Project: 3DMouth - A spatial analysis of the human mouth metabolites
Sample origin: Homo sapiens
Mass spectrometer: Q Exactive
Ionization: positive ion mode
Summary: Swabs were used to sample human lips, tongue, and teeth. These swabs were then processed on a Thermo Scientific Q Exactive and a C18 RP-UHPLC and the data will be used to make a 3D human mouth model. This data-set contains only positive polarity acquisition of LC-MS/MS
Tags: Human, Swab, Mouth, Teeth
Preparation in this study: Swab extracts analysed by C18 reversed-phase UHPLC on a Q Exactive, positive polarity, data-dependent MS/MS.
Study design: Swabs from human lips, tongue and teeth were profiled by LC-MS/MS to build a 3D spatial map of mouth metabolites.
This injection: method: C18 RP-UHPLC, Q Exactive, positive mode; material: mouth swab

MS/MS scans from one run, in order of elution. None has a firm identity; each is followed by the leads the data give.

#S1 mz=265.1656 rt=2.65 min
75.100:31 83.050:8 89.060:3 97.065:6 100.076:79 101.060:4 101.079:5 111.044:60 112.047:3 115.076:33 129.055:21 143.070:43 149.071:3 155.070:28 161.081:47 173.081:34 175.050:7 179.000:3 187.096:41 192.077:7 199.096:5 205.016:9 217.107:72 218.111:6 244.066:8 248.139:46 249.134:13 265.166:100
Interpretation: Best ion formula, uncertain: C13H21N4O2+. (p = 0.51).
Peak formulas, by exact mass: 83.050 C5H7O+ | 97.065 C6H9O+ | 100.076 C5H10NO+ | 101.060 C5H9O2+ | 111.044 C6H7O2+ | 115.076 C6H11O2+ | 192.077 C9H10N3O2+ loss of C4H11N | 248.139 C13H18N3O2+ loss of NH3 | 249.134 C12H17N4O2+ loss of CH4 | 265.166 C13H21N4O2+ (precursor)

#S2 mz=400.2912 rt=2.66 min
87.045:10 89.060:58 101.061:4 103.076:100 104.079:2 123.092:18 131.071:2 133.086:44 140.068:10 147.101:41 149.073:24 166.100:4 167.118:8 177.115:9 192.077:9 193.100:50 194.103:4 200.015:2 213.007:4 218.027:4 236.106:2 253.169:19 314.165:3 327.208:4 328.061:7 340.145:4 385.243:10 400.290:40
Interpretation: Fragments with one fitting formula: 123.092 C7H11N2+, 89.060 C4H9O2+, 87.045 C4H7O2+.

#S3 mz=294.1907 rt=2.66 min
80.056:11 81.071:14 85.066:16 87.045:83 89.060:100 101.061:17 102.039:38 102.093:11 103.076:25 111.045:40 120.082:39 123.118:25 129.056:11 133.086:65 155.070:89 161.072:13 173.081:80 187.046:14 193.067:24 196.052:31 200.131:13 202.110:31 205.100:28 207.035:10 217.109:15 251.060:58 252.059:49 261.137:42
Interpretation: Best ion formula, uncertain: C13H28NO6+. A better scan would help confirm this. (p = 0.79).
Peak formulas, by exact mass: 81.071 C6H9+ | 85.066 C5H9O+ | 87.045 C4H7O2+ | 89.060 C4H9O2+ | 101.061 C5H9O2+ | 103.076 C5H11O2+ | 111.045 C6H7O2+ | 123.118 C9H15+ | 129.056 C6H9O3+ | 217.109 C10H17O5+ loss of C3H11NO

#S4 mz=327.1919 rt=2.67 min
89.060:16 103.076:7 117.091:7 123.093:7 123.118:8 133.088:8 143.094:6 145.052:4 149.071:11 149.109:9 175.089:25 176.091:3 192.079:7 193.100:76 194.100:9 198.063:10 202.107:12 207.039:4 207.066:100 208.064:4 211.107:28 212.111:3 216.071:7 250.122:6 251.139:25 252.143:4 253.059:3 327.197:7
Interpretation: Best ion formula, uncertain: C14H32O6P+. The call may need more than this one scan.

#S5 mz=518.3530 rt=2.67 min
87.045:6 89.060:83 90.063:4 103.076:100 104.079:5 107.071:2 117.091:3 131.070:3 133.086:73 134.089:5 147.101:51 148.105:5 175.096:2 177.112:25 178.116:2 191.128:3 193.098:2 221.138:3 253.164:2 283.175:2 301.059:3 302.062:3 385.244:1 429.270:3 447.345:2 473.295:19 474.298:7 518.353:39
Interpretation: Mass differences fit C2H7N to 473.295. Fragments with one fitting formula: 89.060 C4H9O2+, 87.045 C4H7O2+.

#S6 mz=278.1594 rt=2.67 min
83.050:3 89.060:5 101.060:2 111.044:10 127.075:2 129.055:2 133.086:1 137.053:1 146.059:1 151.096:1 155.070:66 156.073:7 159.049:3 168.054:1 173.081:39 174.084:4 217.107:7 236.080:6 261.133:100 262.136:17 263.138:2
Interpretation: Tentatively 1,4,7,10-tetraoxacyclohexadecane-11,16-dione, O=C1CCCCC(=O)OCCOCCOCCO1 (C12H20O6, [M+NH4]+). (p = 0.61).
Peak formulas, by exact mass: 89.060 C4H9O2+ | 111.044 C6H7O2+ | 173.081 C8H13O4+ | 217.107 C10H17O5+ loss of C2H7NO | 261.133 C12H21O6+ loss of NH3
Chance of each structure for C12H20O6 [M+NH4]+: 1,4,7,10-tetraoxacyclohexadecane-11,16-dione, O=C1CCCCC(=O)OCCOCCOCCO1 61% | something else 39%

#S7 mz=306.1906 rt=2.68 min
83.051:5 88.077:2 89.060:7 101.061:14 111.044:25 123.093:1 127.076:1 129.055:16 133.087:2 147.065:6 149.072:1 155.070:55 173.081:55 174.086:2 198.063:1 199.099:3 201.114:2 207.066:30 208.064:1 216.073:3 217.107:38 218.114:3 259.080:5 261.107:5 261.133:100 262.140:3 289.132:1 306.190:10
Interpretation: Mass differences fit C2H7N to 261.133. Tentative formulas, best first: C14H28NO6+ (score 0.74, explains 79%). Under C14H28NO6+: main product ions: 261.133 C12H21O6+, 217.107 C10H17O5+, 173.081 C8H13O4+, 147.065 C6H11O4+, 129.055 C6H9O3+, 111.044 C6H7O2+, 101.061 C5H9O2+, 89.060 C4H9O2+, 83.051 C5H7O+.

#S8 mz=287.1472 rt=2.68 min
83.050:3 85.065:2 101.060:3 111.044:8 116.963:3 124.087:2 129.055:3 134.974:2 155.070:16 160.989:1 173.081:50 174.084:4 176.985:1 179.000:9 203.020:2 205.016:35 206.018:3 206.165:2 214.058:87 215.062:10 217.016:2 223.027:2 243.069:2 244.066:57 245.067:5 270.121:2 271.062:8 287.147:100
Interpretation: Best ion formula, uncertain: C13H20N4NaO2+. Another ion of the same compound would help confirm this. (p = 0.74).
Peak formulas, by exact mass: 111.044 C6H7O2+ | 173.081 C7H10N4Na+ | 214.058 C9H9N3NaO2+ loss of C4H11N | 287.147 C13H20N4NaO2+ (precursor)

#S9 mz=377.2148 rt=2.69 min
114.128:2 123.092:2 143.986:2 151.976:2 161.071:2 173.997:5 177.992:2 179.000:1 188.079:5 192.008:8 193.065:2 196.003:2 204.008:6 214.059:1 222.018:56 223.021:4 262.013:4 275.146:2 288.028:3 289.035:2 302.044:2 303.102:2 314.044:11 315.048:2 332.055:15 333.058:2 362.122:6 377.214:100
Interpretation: Ion formula C16H34NaO8+; adduct and structure open. Another ion of the same compound would help confirm this.

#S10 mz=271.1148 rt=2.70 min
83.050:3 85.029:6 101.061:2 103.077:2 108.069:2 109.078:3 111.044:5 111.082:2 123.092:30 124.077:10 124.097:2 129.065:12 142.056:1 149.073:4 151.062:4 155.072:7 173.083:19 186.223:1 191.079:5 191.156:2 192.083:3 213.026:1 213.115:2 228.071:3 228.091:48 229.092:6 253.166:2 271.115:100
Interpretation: Ion formula C11H20NaO6+; adduct and structure open. Another ion of the same compound would help confirm this.

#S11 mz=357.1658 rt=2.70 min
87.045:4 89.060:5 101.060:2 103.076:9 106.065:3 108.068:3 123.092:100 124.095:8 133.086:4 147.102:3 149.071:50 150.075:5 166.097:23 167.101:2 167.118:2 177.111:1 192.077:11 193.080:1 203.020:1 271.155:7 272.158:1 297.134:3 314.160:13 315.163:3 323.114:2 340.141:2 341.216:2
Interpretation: Best ion formula, uncertain: C17H21N6O3+. (p = 0.53).
Peak formulas, by exact mass: 103.076 C5H11O2+ | 123.092 C7H11N2+ | 149.071 C8H9N2O+ | 166.097 C8H12N3O+ | 192.077 C9H10N3O2+ | 271.155 C15H19N4O+ loss of C2H2N2O2 | 314.160 C16H20N5O2+ loss of HNCO

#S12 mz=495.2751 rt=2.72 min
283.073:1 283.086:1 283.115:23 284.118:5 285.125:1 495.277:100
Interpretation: Ion formula C21H44NaO11+; adduct and structure open. Another ion of the same compound would help confirm this.

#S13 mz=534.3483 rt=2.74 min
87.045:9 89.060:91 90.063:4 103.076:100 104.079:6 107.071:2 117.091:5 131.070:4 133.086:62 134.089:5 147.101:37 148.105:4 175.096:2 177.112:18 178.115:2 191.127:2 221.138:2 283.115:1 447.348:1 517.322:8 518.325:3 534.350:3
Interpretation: [M+NH4]+ of C23H48O12, probably COCCOCCOCCOCCOCCOCCOCCOCCOCCOCCOCCO. Class: Organooxygen compounds. (p = 0.77).
Peak formulas, by exact mass: 87.045 C4H7O2+ | 89.060 C4H9O2+ | 103.076 C5H11O2+ (*CCOCCOC) | 117.091 C6H13O2+ | 147.101 C7H15O3+ (*CCOCCOCCOC) | 177.112 C8H17O4+ | 517.322 C23H49O12+ loss of NH3 | 534.350 C23H52NO12+ (precursor)
Chance of each structure for C23H48O12 [M+NH4]+: COCCOCCOCCOCCOCCOCCOCCOCCOCCOCCOCCO 77% | something else 23%

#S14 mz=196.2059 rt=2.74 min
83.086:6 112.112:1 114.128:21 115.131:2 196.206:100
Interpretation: [M+H]+ of C13H25N, probably N,N-Dicyclohexylmethylamine, CN(C1CCCCC1)C1CCCCC1. Class: Organonitrogen compounds. (p = 0.88).
Peak formulas, by exact mass: 83.086 C6H11+ (*C1CCCCC1) | 114.128 C7H16N+ (*N(C)C1CCCCC1) | 196.206 C13H26N+ (precursor)
Chance of each structure for C13H25N [M+H]+: N,N-Dicyclohexylmethylamine, CN(C1CCCCC1)C1CCCCC1 88% | N-hept-6-enylcyclohexanamine, C=CCCCCCNC1CCCCC1 5% | something else 7%

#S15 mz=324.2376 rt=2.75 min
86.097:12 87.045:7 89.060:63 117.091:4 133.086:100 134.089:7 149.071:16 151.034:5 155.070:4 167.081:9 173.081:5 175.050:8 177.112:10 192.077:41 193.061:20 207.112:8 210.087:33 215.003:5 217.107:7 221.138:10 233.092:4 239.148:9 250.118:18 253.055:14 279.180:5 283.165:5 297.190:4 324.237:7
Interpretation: Fragments with one fitting formula: 89.060 C4H9O2+, 87.045 C4H7O2+, 86.097 C5H12N+.

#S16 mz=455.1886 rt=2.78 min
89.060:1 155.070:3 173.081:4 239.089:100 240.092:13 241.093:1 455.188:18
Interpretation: Best ion formula, uncertain: C20H32NaO10+. Another ion of the same compound would help confirm this. (p = 0.73).
Peak formulas, by exact mass: 239.089 C10H16NaO5+ | 455.188 C20H32NaO10+ (precursor)

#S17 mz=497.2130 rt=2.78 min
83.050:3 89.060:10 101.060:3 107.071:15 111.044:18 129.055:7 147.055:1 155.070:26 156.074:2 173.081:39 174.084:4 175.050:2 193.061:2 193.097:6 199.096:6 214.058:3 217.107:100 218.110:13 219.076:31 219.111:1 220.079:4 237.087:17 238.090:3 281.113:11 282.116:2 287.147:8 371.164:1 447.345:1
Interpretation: Reads as magnesium adduct ion (MgC17H37N4O9S+). A better scan would help confirm this. (p = 0.80)

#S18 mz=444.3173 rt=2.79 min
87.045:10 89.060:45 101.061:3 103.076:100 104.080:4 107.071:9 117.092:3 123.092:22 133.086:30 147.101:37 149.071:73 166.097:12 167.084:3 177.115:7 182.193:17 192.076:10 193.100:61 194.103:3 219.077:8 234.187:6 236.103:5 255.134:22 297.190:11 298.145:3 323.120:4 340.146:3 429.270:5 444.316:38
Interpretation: Best ion formula, uncertain: C20H46NO9+. (p = 0.65).
Peak formulas, by exact mass: 87.045 C4H7O2+ | 89.060 C4H9O2+ | 103.076 C5H11O2+ | 107.071 C4H11O3+ | 147.101 C7H15O3+ | 193.100 C15H13+ | 234.187 C15H24NO+ | 297.190 C13H29O7+ | 444.316 C20H46NO9+ (precursor)

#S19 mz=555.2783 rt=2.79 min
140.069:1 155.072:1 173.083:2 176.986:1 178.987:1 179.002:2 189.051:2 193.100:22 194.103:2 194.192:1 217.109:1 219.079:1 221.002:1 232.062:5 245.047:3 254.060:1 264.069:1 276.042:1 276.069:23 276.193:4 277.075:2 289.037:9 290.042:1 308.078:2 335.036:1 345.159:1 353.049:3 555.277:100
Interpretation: Tentatively COCCOCCOCCOCCOCCOCCOCCOCCOCCOCCOCCO (C23H48O12, [M+K]+). Class: Organooxygen compounds. Another ion of the same compound would help confirm this. (p = 0.67).
Peak formulas, by exact mass: 189.051 C6H14KO4+ | 555.277 C23H48KO12+ (precursor)
